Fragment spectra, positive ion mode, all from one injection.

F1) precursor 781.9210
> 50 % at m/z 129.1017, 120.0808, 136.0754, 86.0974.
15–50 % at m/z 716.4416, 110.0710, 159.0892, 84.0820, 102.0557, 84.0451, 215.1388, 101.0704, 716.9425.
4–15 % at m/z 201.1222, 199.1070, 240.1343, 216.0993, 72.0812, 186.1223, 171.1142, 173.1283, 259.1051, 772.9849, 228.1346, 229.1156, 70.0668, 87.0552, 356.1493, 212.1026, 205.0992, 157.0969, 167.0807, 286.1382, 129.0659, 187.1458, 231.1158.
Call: Small ions: 120.0808 C8H10N+, 110.0710 C5H8N3+, 102.0557 C4H8NO2+. Observed at 4.6 min.

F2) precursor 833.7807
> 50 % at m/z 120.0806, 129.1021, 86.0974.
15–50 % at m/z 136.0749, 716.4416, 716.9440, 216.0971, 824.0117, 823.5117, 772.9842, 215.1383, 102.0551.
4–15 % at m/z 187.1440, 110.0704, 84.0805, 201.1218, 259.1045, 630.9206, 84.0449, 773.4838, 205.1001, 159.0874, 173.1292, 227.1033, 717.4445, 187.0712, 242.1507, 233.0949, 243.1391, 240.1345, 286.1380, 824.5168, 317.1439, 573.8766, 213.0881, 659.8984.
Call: Small ions: 129.1021 C6H13N2O+, 120.0806 C8H10N+, 102.0551 C4H8NO2+. Observed at 4.7 min.

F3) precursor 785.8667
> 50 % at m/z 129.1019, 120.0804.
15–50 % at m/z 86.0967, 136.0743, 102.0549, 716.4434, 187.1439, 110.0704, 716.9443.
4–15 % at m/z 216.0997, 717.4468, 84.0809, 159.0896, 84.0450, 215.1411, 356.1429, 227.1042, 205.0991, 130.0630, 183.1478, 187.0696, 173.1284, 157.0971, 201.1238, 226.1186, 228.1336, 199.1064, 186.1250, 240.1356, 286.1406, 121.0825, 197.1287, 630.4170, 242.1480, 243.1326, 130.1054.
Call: Small ions: 120.0804 C8H10N+, 102.0549 C4H8NO2+, 86.0967 C5H12N+. Observed at 4.7 min.

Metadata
Sample origin: Homo sapiens
Mass spectrometer: impact
Clinical group: inflammatory bowel disease
Material: intestinal biopsy
Accession: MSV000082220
